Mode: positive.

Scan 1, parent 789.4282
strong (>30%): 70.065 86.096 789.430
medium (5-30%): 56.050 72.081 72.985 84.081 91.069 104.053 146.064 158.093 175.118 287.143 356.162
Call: Tentative composition C33H61N10O10S+. RT = 4.3 min.
Assigned peaks: m/z 789.430 C33H61N10O10S+ precursor; m/z 175.118 C6H15N4O2+; m/z 158.093 C6H12N3O2+; m/z 146.064 C6H12NOS+; m/z 104.053 C4H10NS+; m/z 86.096 C5H12N+; m/z 84.081 C5H10N+; m/z 72.081 C4H10N+; m/z 70.065 C4H8N+; m/z 56.050 C3H6N+

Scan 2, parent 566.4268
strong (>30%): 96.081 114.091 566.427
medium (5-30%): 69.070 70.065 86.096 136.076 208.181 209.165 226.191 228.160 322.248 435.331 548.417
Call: Tentative composition C30H56N5O5+. Class: Lactams. RT = 4.4 min.
Candidates for C30H55N5O5 [M+H]+, with the chance of each: O=C1CCCCCNC(=O)CCCCCNC(=O)CCCCCNC(=O)CCCCCNC(=O)CCCCCN1 48%; other 52%
Assigned peaks: m/z 566.427 C30H56N5O5+ precursor; m/z 548.417 C30H54N5O4+ loss of H2O; m/z 435.331 C24H43N4O3+ loss of C6H13NO2; m/z 322.248 C18H32N3O2+; m/z 228.160 C12H22NO3+; m/z 226.191 C12H24N3O+; m/z 209.165 C12H21N2O+; m/z 208.181 C12H22N3+; m/z 136.076 C8H10NO+; m/z 114.091 C6H12NO+; m/z 96.081 C6H10N+; m/z 86.096 C5H12N+; m/z 70.065 C4H8N+; m/z 69.070 C5H9+

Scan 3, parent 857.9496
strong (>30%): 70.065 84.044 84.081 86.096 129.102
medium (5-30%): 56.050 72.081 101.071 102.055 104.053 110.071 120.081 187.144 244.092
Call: Small ions: 129.102 C6H13N2O+, 120.081 C8H10N+, 110.071 C5H8N3+, 102.055 C4H8NO2+, 101.071 C4H9N2O+, 86.096 C5H12N+, 84.081 C5H10N+, 84.044 C4H6NO+, 72.081 C4H10N+, 70.065 C4H8N+, 56.050 C3H6N+. Often a marker: 110.071 (histidine immonium), 86.096 (leucine or isoleucine immonium), 84.081 (lysine or pipecolate immonium); isomers are possible. RT = 4.4 min

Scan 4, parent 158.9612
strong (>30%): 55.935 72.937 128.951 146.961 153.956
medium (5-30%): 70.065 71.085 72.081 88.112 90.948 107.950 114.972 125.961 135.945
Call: Reads as inorganic or metal-containing ion. RT = 4.4 min

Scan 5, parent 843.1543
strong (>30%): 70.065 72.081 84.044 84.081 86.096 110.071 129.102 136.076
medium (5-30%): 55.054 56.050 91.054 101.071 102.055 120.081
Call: Small ions: 136.076 C8H10NO+, 129.102 C6H13N2O+, 120.081 C8H10N+, 110.071 C5H8N3+, 102.055 C4H8NO2+, 101.071 C4H9N2O+, 91.054 C7H7+, 86.096 C5H12N+, 84.081 C5H10N+, 84.044 C4H6NO+, 72.081 C4H10N+, 70.065 C4H8N+, 56.050 C3H6N+, 55.054 C4H7+. Often a marker: 136.076 (tyrosine immonium), 120.081 (phenylalanine immonium), 110.071 (histidine immonium); isomers are possible. RT = 4.5 min

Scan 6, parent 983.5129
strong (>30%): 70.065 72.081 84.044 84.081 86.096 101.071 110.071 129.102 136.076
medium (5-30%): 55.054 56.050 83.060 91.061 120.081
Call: Small ions: 136.076 C8H10NO+, 129.102 C6H13N2O+, 120.081 C8H10N+, 110.071 C5H8N3+, 101.071 C4H9N2O+, 86.096 C5H12N+, 84.081 C5H10N+, 84.044 C4H6NO+, 83.060 C4H7N2+, 72.081 C4H10N+, 70.065 C4H8N+, 56.050 C3H6N+, 55.054 C4H7+. Often a marker: 136.076 (tyrosine immonium), 120.081 (phenylalanine immonium), 110.071 (histidine immonium); isomers are possible. RT = 4.5 min

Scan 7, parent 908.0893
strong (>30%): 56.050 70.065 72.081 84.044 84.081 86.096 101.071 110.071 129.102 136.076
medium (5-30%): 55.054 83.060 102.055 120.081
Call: Small ions: 136.076 C8H10NO+, 129.102 C6H13N2O+, 120.081 C8H10N+, 110.071 C5H8N3+, 102.055 C4H8NO2+, 101.071 C4H9N2O+, 86.096 C5H12N+, 84.081 C5H10N+, 84.044 C4H6NO+, 83.060 C4H7N2+, 72.081 C4H10N+, 70.065 C4H8N+, 56.050 C3H6N+, 55.054 C4H7+. Often a marker: 136.076 (tyrosine immonium), 120.081 (phenylalanine immonium), 110.071 (histidine immonium); isomers are possible. RT = 4.5 min

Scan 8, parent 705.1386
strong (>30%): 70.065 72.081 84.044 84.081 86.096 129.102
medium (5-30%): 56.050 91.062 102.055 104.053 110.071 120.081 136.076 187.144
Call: Small ions: 136.076 C8H10NO+, 129.102 C6H13N2O+, 120.081 C8H10N+, 110.071 C5H8N3+, 102.055 C4H8NO2+, 86.096 C5H12N+, 84.081 C5H10N+, 84.044 C4H6NO+, 72.081 C4H10N+, 70.065 C4H8N+, 56.050 C3H6N+. Often a marker: 120.081 (phenylalanine immonium), 110.071 (histidine immonium), 86.096 (leucine or isoleucine immonium); isomers are possible. RT = 4.5 min

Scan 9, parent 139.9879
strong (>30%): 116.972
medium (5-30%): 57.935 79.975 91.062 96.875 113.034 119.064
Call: Reads as inorganic or metal-containing ion. This scan alone may not settle the call. RT = 4.5 min

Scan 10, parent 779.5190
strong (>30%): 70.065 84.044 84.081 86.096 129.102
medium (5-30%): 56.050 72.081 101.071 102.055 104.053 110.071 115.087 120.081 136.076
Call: Small ions: 136.076 C8H10NO+, 129.102 C6H13N2O+, 120.081 C8H10N+, 115.087 C5H11N2O+, 110.071 C5H8N3+, 102.055 C4H8NO2+, 101.071 C4H9N2O+, 86.096 C5H12N+, 84.081 C5H10N+, 84.044 C4H6NO+, 72.081 C4H10N+, 70.065 C4H8N+, 56.050 C3H6N+. Often a marker: 110.071 (histidine immonium), 86.096 (leucine or isoleucine immonium), 84.081 (lysine or pipecolate immonium); isomers are possible. RT = 4.5 min

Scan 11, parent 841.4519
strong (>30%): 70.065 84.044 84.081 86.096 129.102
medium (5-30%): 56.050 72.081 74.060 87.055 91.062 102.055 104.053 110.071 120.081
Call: Small ions: 129.102 C6H13N2O+, 120.081 C8H10N+, 110.071 C5H8N3+, 102.055 C4H8NO2+, 87.055 C3H7N2O+, 86.096 C5H12N+, 84.081 C5H10N+, 84.044 C4H6NO+, 74.060 C3H8NO+, 72.081 C4H10N+, 70.065 C4H8N+, 56.050 C3H6N+. Often a marker: 120.081 (phenylalanine immonium), 86.096 (leucine or isoleucine immonium), 84.081 (lysine or pipecolate immonium); isomers are possible. RT = 4.6 min

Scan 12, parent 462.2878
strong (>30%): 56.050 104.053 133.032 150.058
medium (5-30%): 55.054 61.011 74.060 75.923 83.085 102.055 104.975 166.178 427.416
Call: Tentative composition C23H44NO6S+. RT = 4.6 min.
Assigned peaks: m/z 150.058 C5H12NO2S+; m/z 133.032 C5H9O2S+; m/z 104.053 C4H10NS+; m/z 102.055 C4H8NO2+; m/z 83.085 C6H11+; m/z 74.060 C3H8NO+; m/z 61.011 C2H5S+; m/z 56.050 C3H6N+; m/z 55.054 C4H7+

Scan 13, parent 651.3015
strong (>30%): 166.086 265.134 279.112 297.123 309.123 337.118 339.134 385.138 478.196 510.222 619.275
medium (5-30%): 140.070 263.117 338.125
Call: C34H43N4O9+; most likely C34H42N4O9 as [M+H]+. No structure assigned. Class: Tetrapyrroles and derivatives. RT = 4.6 min.
Candidates for C34H42N4O9 [M+H]+, with the chance of each: COC(=O)C1C(=O)c2c([nH]c(CC3NC(=O)C(C)=C3CCO)c2C)C1c1[nH]c(CC2NC(=O)C(CCO)=C2C)c(C)c1CCC(=O)O (in silico) 6%; COC(=O)C1C(=O)c2c([nH]c(Cc3[nH]c(C=O)c(C)c3CCO)c2C)C1c1[nH]c(CC2NC(=O)C(CO)C2C)c(C)c1CCC(=O)O (in silico) 4%; other 90%
Assigned peaks: m/z 619.275 C33H39N4O8+ loss of CH4O; m/z 510.222 C27H32N3O7+ loss of C7H11NO2; m/z 478.196 C26H28N3O6+ loss of C8H15NO3; m/z 385.138 C20H21N2O6+; m/z 339.134 C19H19N2O4+; m/z 338.125 C19H18N2O4+•; m/z 337.118 C19H17N2O4+; m/z 309.123 C18H17N2O3+; m/z 297.123 C17H17N2O3+; m/z 279.112 C17H15N2O2+; m/z 265.134 C17H17N2O+; m/z 263.117 C17H15N2O+; m/z 166.086 C9H12NO2+; m/z 140.070 C7H10NO2+

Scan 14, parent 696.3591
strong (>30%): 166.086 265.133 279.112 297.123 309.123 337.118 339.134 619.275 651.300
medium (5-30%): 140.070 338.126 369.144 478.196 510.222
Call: Tentative composition C34H51N5NaO9+. Another ion of the same compound would help confirm this. RT = 4.6 min.
Assigned peaks: m/z 651.300 C32H44N4NaO9+ loss of C2H7N; m/z 478.196 C26H31NaO7+•; m/z 369.144 C20H21N2O5+; m/z 339.134 C19H19N2O4+; m/z 337.118 C19H17N2O4+; m/z 309.123 C18H17N2O3+; m/z 297.123 C17H17N2O3+; m/z 279.112 C17H15N2O2+; m/z 265.133 C17H17N2O+; m/z 166.086 C9H12NO2+; m/z 140.070 C7H10NO2+

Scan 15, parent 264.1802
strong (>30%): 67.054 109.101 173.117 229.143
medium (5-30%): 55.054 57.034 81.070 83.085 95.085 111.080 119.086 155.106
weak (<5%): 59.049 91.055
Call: A weak lead: MG 9:1;O, C12H22O5, [M+NH4]+. RT = 4.6 min.
Assigned peaks: m/z 229.143 C12H21O4+ loss of H2O + NH3; m/z 173.117 C9H17O3+ loss of C3H9NO2; m/z 155.106 C9H15O2+ loss of C3H11NO3; m/z 119.086 C9H11+ loss of C3H15NO5; m/z 111.080 C7H11O+ loss of C5H15NO4; m/z 109.101 C8H13+ loss of C4H13NO5; m/z 95.085 C7H11+ loss of C5H15NO5; m/z 83.085 C6H11+ loss of C6H15NO5; m/z 81.070 C6H9+ loss of C6H17NO5; m/z 67.054 C5H7+ loss of C7H19NO5; m/z 57.034 C3H5O+; m/z 55.054 C4H7+

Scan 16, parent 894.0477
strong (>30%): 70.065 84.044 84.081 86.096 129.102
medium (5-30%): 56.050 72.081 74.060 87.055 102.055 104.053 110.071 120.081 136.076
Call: Small ions: 136.076 C8H10NO+, 129.102 C6H13N2O+, 120.081 C8H10N+, 110.071 C5H8N3+, 102.055 C4H8NO2+, 87.055 C3H7N2O+, 86.096 C5H12N+, 84.081 C5H10N+, 84.044 C4H6NO+, 74.060 C3H8NO+, 72.081 C4H10N+, 70.065 C4H8N+, 56.050 C3H6N+. Often a marker: 120.081 (phenylalanine immonium), 86.096 (leucine or isoleucine immonium), 84.081 (lysine or pipecolate immonium); isomers are possible. RT = 4.6 min

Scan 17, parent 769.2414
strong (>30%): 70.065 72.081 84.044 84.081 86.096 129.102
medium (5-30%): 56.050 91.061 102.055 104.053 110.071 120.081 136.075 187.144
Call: Small ions: 136.075 C8H10NO+, 129.102 C6H13N2O+, 120.081 C8H10N+, 110.071 C5H8N3+, 102.055 C4H8NO2+, 86.096 C5H12N+, 84.081 C5H10N+, 84.044 C4H6NO+, 72.081 C4H10N+, 70.065 C4H8N+, 56.050 C3H6N+. Often a marker: 120.081 (phenylalanine immonium), 110.071 (histidine immonium), 86.096 (leucine or isoleucine immonium); isomers are possible. RT = 4.6 min

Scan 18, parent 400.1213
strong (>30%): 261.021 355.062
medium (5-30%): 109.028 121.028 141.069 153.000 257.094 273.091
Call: Tentative composition C21H22NO5S+. RT = 4.6 min.
Assigned peaks: m/z 355.062 C19H15O5S+ loss of C2H7N; m/z 273.091 C19H13O2+ loss of C2H9NO3S; m/z 261.021 C13H9O4S+ loss of C8H13NO; m/z 153.000 C7H5O2S+; m/z 141.069 C11H9+; m/z 121.028 C7H5O2+; m/z 109.028 C6H5O2+

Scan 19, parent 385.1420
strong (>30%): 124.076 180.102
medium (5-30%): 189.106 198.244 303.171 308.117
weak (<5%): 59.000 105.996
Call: Ranked ion formulas (unconfirmed): C17H25N2O6S+ (93% of fragment height). If right, neutral C17H24N2O6S, [M+H]+. Assuming C17H25N2O6S+: fragment formulas: 308.117 C12H22NO6S+, 303.171 C17H23N2O3+, 189.106 C8H17N2OS+, 180.102 C10H14NO2+, 124.076 C7H10NO+, 105.996 C2H4NO2S+. RT = 4.6 min

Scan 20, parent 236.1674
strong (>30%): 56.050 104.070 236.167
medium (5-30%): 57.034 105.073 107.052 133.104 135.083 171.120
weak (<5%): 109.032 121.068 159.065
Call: Ranked ion formulas (unconfirmed): C11H26NO2S+ (86% of fragment height). If right, neutral C11H25NO2S, [M+H]+. Assuming C11H26NO2S+: fragments: 171.120 C10H19S+, 135.083 C6H15OS+, 133.104 C7H17S+, 121.068 C5H13OS+, 107.052 C4H11OS+, 104.070 C4H10NO2+, 57.034 C3H5O+, 56.050 C3H6N+. RT = 4.6 min

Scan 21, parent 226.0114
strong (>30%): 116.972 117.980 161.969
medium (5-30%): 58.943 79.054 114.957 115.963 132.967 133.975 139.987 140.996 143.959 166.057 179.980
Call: Reads as inorganic or metal-containing ion. RT = 4.8 min

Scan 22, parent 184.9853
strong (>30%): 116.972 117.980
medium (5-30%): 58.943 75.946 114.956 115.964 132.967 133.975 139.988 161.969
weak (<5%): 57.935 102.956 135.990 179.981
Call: Reads as inorganic or metal-containing ion. RT = 4.8 min

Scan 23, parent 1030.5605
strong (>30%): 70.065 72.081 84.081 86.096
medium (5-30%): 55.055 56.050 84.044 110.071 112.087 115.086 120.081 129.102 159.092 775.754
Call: C46H88N5O16S2+; most likely C23H42N2O8S as [2M+NH4]+. No structure assigned. Another ion of the same compound would help confirm this. RT = 4.8 min.
Assigned peaks: m/z 159.092 C10H11N2+; m/z 129.102 C6H13N2O+; m/z 120.081 C8H10N+; m/z 115.086 C5H11N2O+; m/z 112.087 C5H10N3+; m/z 110.071 C5H8N3+; m/z 86.096 C5H12N+; m/z 84.081 C5H10N+; m/z 84.044 C4H6NO+; m/z 72.081 C4H10N+; m/z 70.065 C4H8N+; m/z 56.050 C3H6N+; m/z 55.055 C4H7+

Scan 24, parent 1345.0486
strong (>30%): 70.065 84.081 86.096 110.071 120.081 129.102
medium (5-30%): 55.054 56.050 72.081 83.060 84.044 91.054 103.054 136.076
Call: Small ions: 136.076 C8H10NO+, 129.102 C6H13N2O+, 120.081 C8H10N+, 110.071 C5H8N3+, 103.054 C8H7+, 91.054 C7H7+, 86.096 C5H12N+, 84.081 C5H10N+, 84.044 C4H6NO+, 83.060 C4H7N2+, 72.081 C4H10N+, 70.065 C4H8N+, 56.050 C3H6N+, 55.054 C4H7+. Often a marker: 120.081 (phenylalanine immonium), 110.071 (histidine immonium), 86.096 (leucine or isoleucine immonium); isomers are possible. RT = 4.8 min

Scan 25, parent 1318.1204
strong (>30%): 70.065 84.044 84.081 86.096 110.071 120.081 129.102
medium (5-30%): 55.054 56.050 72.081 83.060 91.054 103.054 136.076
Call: Small ions: 136.076 C8H10NO+, 129.102 C6H13N2O+, 120.081 C8H10N+, 110.071 C5H8N3+, 103.054 C8H7+, 91.054 C7H7+, 86.096 C5H12N+, 84.081 C5H10N+, 84.044 C4H6NO+, 83.060 C4H7N2+, 72.081 C4H10N+, 70.065 C4H8N+, 56.050 C3H6N+, 55.054 C4H7+. Often a marker: 120.081 (phenylalanine immonium), 110.071 (histidine immonium), 86.096 (leucine or isoleucine immonium); isomers are possible. RT = 4.8 min

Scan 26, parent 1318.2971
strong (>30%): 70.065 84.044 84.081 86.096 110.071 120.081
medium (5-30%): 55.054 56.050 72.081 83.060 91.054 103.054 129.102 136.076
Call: Small ions: 136.076 C8H10NO+, 129.102 C6H13N2O+, 120.081 C8H10N+, 110.071 C5H8N3+, 103.054 C8H7+, 91.054 C7H7+, 86.096 C5H12N+, 84.081 C5H10N+, 84.044 C4H6NO+, 83.060 C4H7N2+, 72.081 C4H10N+, 70.065 C4H8N+, 56.050 C3H6N+, 55.054 C4H7+. Often a marker: 136.076 (tyrosine immonium), 120.081 (phenylalanine immonium), 110.071 (histidine immonium); isomers are possible. RT = 4.8 min

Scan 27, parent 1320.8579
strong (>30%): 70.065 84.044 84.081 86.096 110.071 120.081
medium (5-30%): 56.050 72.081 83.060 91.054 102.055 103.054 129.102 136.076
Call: Small ions: 136.076 C8H10NO+, 129.102 C6H13N2O+, 120.081 C8H10N+, 110.071 C5H8N3+, 103.054 C8H7+, 102.055 C4H8NO2+, 91.054 C7H7+, 86.096 C5H12N+, 84.081 C5H10N+, 84.044 C4H6NO+, 83.060 C4H7N2+, 72.081 C4H10N+, 70.065 C4H8N+, 56.050 C3H6N+. Often a marker: 120.081 (phenylalanine immonium), 110.071 (histidine immonium), 86.096 (leucine or isoleucine immonium); isomers are possible. RT = 4.9 min

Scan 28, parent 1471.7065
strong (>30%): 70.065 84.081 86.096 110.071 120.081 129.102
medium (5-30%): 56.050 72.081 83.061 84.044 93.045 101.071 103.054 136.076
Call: Small ions: 136.076 C8H10NO+, 129.102 C6H13N2O+, 120.081 C8H10N+, 110.071 C5H8N3+, 103.054 C8H7+, 101.071 C4H9N2O+, 93.045 C5H5N2+, 86.096 C5H12N+, 84.081 C5H10N+, 84.044 C4H6NO+, 83.061 C4H7N2+, 72.081 C4H10N+, 70.065 C4H8N+, 56.050 C3H6N+. Often a marker: 136.076 (tyrosine immonium), 120.081 (phenylalanine immonium), 110.071 (histidine immonium); isomers are possible. RT = 4.9 min

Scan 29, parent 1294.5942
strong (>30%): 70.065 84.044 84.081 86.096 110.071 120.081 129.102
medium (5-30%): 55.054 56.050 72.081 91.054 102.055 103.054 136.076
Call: Small ions: 136.076 C8H10NO+, 129.102 C6H13N2O+, 120.081 C8H10N+, 110.071 C5H8N3+, 103.054 C8H7+, 102.055 C4H8NO2+, 91.054 C7H7+, 86.096 C5H12N+, 84.081 C5H10N+, 84.044 C4H6NO+, 72.081 C4H10N+, 70.065 C4H8N+, 56.050 C3H6N+, 55.054 C4H7+. Often a marker: 120.081 (phenylalanine immonium), 110.071 (histidine immonium), 86.096 (leucine or isoleucine immonium); isomers are possible. RT = 4.9 min

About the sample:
Sample origin: Mus musculus
MS platform: Q Exactive
Genotype: wild type
Extract: 70% methanol
Material: cecum
Study: BAAT knockout mouse metabolome
